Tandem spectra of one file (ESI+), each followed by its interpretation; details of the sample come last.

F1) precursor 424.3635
81.0700: 43 <C6H9+>
85.1012: 263 <C6H13+>
87.0442: 69 <C4H7O2+>
89.0598: 999
95.0856: 231 <C7H11+>
96.0890: 108
97.1012: 120 <C7H13+>
103.0754: 406 <C5H11O2+>
107.0855: 70 <C8H11+>
109.1017: 64 <C8H13+>
117.0919: 45 <C6H13O2+>
121.0863: 43 <C5H13O3+>
133.0859: 561
135.0804: 45 <C9H11O+>
140.1070: 636
141.1105: 451
142.1137: 147
147.1016: 50 <C7H15O3+>
150.1040: 129 <C10H14O+•>
151.0966: 73 <C6H15O4+>
158.1177: 434 <C8H16NO2+>
159.1211: 308
160.1231: 137
177.1122: 127
195.1241: 47
229.2168: 58 <C14H29O2+ (C8H21NO4 lost)>
238.1796: 233
239.1494: 402 <C10H23O6+ (C12H27N lost)>
257.2492: 43
274.9062: 64
301.2736: 47
351.2721: 323
360.3124: 56
379.3056: 537 <C20H43O6+ (C2H7N lost)>
407.3365: 57 <C22H47O6+ (NH3 lost)>
424.3657: 140 <C22H50NO6+ precursor>
Annotation: Ion formula probably C22H50NO6+. Estimated probability 0.82. RT = 683 s

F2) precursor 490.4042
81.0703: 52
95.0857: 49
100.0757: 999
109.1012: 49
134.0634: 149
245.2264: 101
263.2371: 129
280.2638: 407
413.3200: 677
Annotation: Candidate ion formulas, none certain: C34H52NO+, score 0.79; C26H56N3O3S+, score 0.12. If C34H52NO+: fragment formulas: 413.3200 C31H41+, 280.2638 C18H34NO+, 263.2371 C18H31O+, 245.2264 C18H29+, 109.1012 C8H13+, 100.0757 C5H10NO+, 95.0857 C7H11+, 81.0703 C6H9+. RT = 674 s

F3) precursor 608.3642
101.0597: 85 <C5H9O2+>
109.1012: 41 <C8H13+>
111.0440: 219 <C6H7O2+>
129.0546: 243 <C6H9O3+>
147.0652: 96 <C6H11O4+>
155.1066: 112 <C9H15O2+>
172.1332: 56 <C9H18NO2+>
173.1173: 113 <C9H17O3+>
183.1016: 91 <C10H15O3+>
201.1121: 999 <C10H17O4+>
227.1641: 72 <C13H23O3+>
Annotation: Ion formula probably C29H54NO12+. This ion alone may not settle the call. Estimated probability 0.76. RT = 553 s

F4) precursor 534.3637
81.0700: 41 <C6H9+>
99.0441: 999 <C5H7O2+>
101.0597: 136 <C5H9O2+>
109.0648: 113 <C7H9O+>
111.0440: 363 <C6H7O2+>
117.0546: 89 <C5H9O3+>
127.0753: 90 <C7H11O2+>
129.0546: 433 <C6H9O3+>
147.0652: 198 <C6H11O4+>
171.1016: 549 <C9H15O3+>
183.1016: 159 <C10H15O3+>
201.1120: 568 <C10H17O4+>
227.0915: 51 <C11H15O5+>
273.1857: 85 <C18H25O2+>
291.1955: 493 <C18H27O3+>
299.1490: 117
309.2059: 52
329.1595: 75
371.2066: 79
401.2169: 67
499.2538: 58
Annotation: Ion formula probably C27H52NO9+. Estimated probability 0.54. RT = 543 s

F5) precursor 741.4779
85.1013: 163 <C6H13+>
87.0442: 81 <C4H7O2+>
89.0598: 999 <C4H9O2+>
97.1013: 40 <C7H13+>
117.0911: 91 <C6H13O2+>
133.0860: 553
177.1122: 151 <C8H17O4+>
257.2476: 74 <C16H33O2+>
301.2739: 56 <C18H37O3+>
627.4683: 276
644.4948: 448
Annotation: Ion formula probably C32H73N2O14S+. This ion alone may not settle the call. Estimated probability 0.83. RT = 581 s

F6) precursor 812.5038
85.1013: 156 <C6H13+>
87.0442: 120 <C4H7O2+>
89.0598: 999 <C4H9O2+>
117.0910: 107 <C6H13O2+>
133.0859: 513
177.1122: 149 <C8H17O4+>
257.2476: 66 <C16H33O2+>
301.2738: 44 <C18H37O3+>
715.5206: 72 <C36H75O13+ (H3NO3S lost)>
732.5471: 113
Annotation: Tentatively CCCCCCCCCCCCOCCOCCOCCOCCOCCOCCOCCOCCOCCOCCOCCOCCOS(=O)(=O)O or a related isomer (C36H74O16S, [M+NH4]+). Estimated probability 0.55. RT = 584 s.
Possible structures for C36H74O16S [M+NH4]+ (probability): CCCCCCCCCCCCOCCOCCOCCOCCOCCOCCOCCOCCOCCOCCOCCOCCOS(=O)(=O)O, p=55%; not listed, p=45%

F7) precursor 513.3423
81.0701: 98 <C6H9+>
85.1013: 76 <C6H13+>
89.0598: 459
90.0632: 85
91.0543: 68 <C7H7+>
93.0700: 152 <C7H9+>
95.0493: 68 <C6H7O+>
95.0856: 51 <C7H11+>
97.0650: 40 <C6H9O+>
105.0699: 66 <C8H9+>
107.0856: 112 <C8H11+>
109.0649: 309 <C7H9O+>
109.1013: 151 <C8H13+>
113.0710: 65
123.0805: 147 <C8H11O+>
123.1169: 44 <C9H15+>
127.0755: 48 <C7H11O2+>
131.0856: 41 <C10H11+>
133.0860: 221
133.1013: 469
134.0894: 73
145.1014: 48 <C11H13+>
149.0965: 63 <C10H13O+>
151.1119: 494 <C10H15O+>
169.1224: 130 <C10H17O2+>
177.1124: 63
219.1382: 54 <C14H19O2+>
223.1331: 40 <C13H19O3+>
237.1480: 86 <C14H21O3+>
273.1852: 173 <C18H25O2+>
291.1957: 999 <C18H27O3+>
309.2063: 64 <C18H29O4+>
327.2181: 57
345.2274: 69 <C18H33O6+ (C10H16O2 lost)>
496.3932: 61
Annotation: Ion formula probably C28H49O8+. Estimated probability 0.58. RT = 574 s

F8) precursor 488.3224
81.0701: 141 <C6H9+>
83.0493: 43 <C5H7O+>
87.0443: 41 <C4H7O2+>
89.0598: 301 <C4H9O2+>
93.0700: 85 <C7H9+>
95.0857: 80 <C7H11+>
99.0441: 666 <C5H7O2+>
101.0598: 214 <C5H9O2+>
105.0701: 40 <C8H9+>
107.0856: 79 <C8H11+>
109.1013: 47 <C8H13+>
111.0441: 437 <C6H7O2+>
117.0547: 239 <C5H9O3+>
119.0856: 69 <C9H11+>
121.0648: 168 <C8H9O+>
129.0547: 896 <C6H9O3+>
133.0860: 226
133.1009: 46
147.0653: 692 <C6H11O4+>
165.0912: 134 <C10H13O2+>
171.1017: 744 <C9H15O3+>
177.1129: 42 <C8H17O4+>
181.1014: 70 <C14H13+>
183.1022: 54 <C10H15O3+>
201.1123: 256 <C10H17O4+>
227.0915: 127 <C11H15O5+>
233.1903: 82 <C16H25O+>
247.1179: 41 <C11H19O6+>
277.2165: 121 <C18H29O2+>
281.1390: 50
299.1493: 999 <C15H23O6+ (C10H23NO2 lost)>
317.1598: 334 <C15H25O7+ (C10H21NO lost)>
359.2069: 164 <C18H31O7+ (C7H15NO lost)>
471.3321: 101
Annotation: Ion formula probably C25H46NO8+. Estimated probability 0.81. RT = 634 s

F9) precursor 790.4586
83.0492: 44 <C5H7O+>
91.0542: 80 <C7H7+>
93.0699: 192 <C7H9+>
95.0855: 371 <C7H11+>
101.0597: 214 <C5H9O2+>
109.1012: 136 <C8H13+>
111.0440: 466 <C6H7O2+>
119.0855: 507 <C9H11+>
129.0546: 599 <C6H9O3+>
137.0961: 425 <C9H13O+>
147.0651: 465 <C6H11O4+>
154.1226: 52 <C9H16NO+>
155.1066: 54 <C9H15O2+>
183.1015: 182 <C10H15O3+>
201.1120: 999 <C10H17O4+>
329.1594: 140 <C16H25O7+>
401.2169: 109 <C20H33O8+>
Annotation: Ion formula probably C39H68NO15+. Estimated probability 0.54. RT = 600 s

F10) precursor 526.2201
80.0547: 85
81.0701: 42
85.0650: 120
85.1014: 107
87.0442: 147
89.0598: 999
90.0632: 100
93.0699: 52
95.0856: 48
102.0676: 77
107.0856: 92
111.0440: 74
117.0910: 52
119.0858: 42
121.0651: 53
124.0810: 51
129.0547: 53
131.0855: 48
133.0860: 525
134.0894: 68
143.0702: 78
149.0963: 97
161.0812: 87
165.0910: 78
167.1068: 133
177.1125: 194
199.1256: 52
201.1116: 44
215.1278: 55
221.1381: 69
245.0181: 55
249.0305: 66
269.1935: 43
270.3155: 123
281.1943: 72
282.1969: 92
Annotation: Low-mass fragments fit 167.1068 C10H15O2+, 161.0812 C7H13O4+, 149.0963 C10H13O+, 143.0702 C7H11O3+, 129.0547 C6H9O3+, 121.0651 C8H9O+, 117.0910 C6H13O2+, 111.0440 C6H7O2+, 107.0856 C8H11+, 93.0699 C7H9+, 89.0598 C4H9O2+, 87.0442 C4H7O2+, 85.1014 C6H13+, 85.0650 C5H9O+. Possible markers: 89.0598 (polyethylene glycol unit). RT = 622 s

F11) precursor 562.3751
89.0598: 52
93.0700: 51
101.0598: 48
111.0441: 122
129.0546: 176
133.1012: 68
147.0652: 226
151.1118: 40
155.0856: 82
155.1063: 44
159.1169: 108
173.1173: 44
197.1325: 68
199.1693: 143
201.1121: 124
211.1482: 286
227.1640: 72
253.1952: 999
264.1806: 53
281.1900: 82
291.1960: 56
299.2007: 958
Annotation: Candidate ion formulas, none certain: C32H52NO7+, score 0.58. If C32H52NO7+: fragments: 299.2007 C20H27O2+, 291.1960 C18H27O3+, 281.1900 C20H25O+, 264.1806 C12H26NO5+, 253.1952 C19H25+, 227.1640 C13H23O3+, 211.1482 C16H19+, 201.1121 C10H17O4+, 199.1693 C12H23O2+, 197.1325 C15H17+, 173.1173 C9H17O3+, 159.1169 C12H15+, 155.1063 C9H15O2+, 155.0856 C12H11+, 151.1118 C10H15O+, 147.0652 C6H11O4+, 129.0546 C6H9O3+, 111.0441 C6H7O2+, 101.0598 C5H9O2+, 93.0700 C7H9+. RT = 636 s

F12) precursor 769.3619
85.1013: 155 <C6H13+>
87.0442: 98 <C4H7O2+>
89.0598: 999 <C4H9O2+>
90.0631: 127
117.0911: 95 <C6H13O2+>
133.0860: 510
134.0893: 96
177.1123: 134 <C8H17O4+>
257.2477: 50 <C16H33O2+>
672.5079: 156
689.5247: 150
769.3621: 325 <C36H58NaO16+ precursor>
Annotation: Ion C36H58NaO16+, likely [M+Na]+ of C36H58O16; structure open. This ion alone may not settle the call. Estimated probability 0.77. RT = 588 s

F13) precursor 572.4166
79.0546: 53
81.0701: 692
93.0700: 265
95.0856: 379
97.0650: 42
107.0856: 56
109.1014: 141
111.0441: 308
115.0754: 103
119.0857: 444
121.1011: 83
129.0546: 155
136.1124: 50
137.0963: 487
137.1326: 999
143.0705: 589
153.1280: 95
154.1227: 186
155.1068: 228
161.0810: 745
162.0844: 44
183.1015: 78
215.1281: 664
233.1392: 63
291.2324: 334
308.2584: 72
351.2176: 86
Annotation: Candidate ion formulas, none certain: C31H58NO8+, score 0.80. If C31H58NO8+: assigned ions: 308.2584 C19H34NO2+, 291.2324 C19H31O2+, 233.1392 C11H21O5+, 215.1281 C11H19O4+, 183.1015 C10H15O3+, 161.0810 C7H13O4+, 155.1068 C9H15O2+, 154.1227 C9H16NO+, 153.1280 C10H17O+, 143.0705 C7H11O3+, 137.1326 C10H17+, 137.0963 C9H13O+, 129.0546 C6H9O3+, 121.1011 C9H13+, 119.0857 C9H11+, 115.0754 C6H11O2+, 111.0441 C6H7O2+, 109.1014 C8H13+, 107.0856 C8H11+, 97.0650 C6H9O+, 95.0856 C7H11+, 93.0700 C7H9+, 81.0701 C6H9+, 79.0546 C6H7+. RT = 697 s

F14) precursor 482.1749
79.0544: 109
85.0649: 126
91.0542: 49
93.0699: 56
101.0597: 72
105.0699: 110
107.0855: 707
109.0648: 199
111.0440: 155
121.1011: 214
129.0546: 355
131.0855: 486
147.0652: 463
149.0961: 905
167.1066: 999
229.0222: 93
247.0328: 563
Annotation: Low-mass fragments fit 149.0961 C10H13O+, 147.0652 C6H11O4+, 131.0855 C10H11+, 129.0546 C6H9O3+, 121.1011 C9H13+, 111.0440 C6H7O2+, 109.0648 C7H9O+, 107.0855 C8H11+, 105.0699 C8H9+, 101.0597 C5H9O2+, 93.0699 C7H9+, 85.0649 C5H9O+, 79.0544 C6H7+. Candidate ion formulas, none certain: C25H28N3O5S+, score 0.26. RT = 579 s

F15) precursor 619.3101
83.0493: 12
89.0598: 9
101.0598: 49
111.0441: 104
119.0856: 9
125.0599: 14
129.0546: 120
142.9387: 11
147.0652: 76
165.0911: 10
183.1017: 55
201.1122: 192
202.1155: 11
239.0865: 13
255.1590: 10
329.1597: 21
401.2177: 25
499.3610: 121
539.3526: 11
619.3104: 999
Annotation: Ion formula probably C36H44NO8+. The selected precursor is its M+1 isotope peak. Estimated probability 0.72. RT = 566 s

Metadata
Source given for the study: environmental samples
Acquired on: Q Exactive
Study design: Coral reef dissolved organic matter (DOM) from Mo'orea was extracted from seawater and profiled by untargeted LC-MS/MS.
Material: seawater DOM (PPL extract)
Method: Q Exactive LC-MS/MS, PPL extract
Setting: coral reef, Mo'orea
Dataset: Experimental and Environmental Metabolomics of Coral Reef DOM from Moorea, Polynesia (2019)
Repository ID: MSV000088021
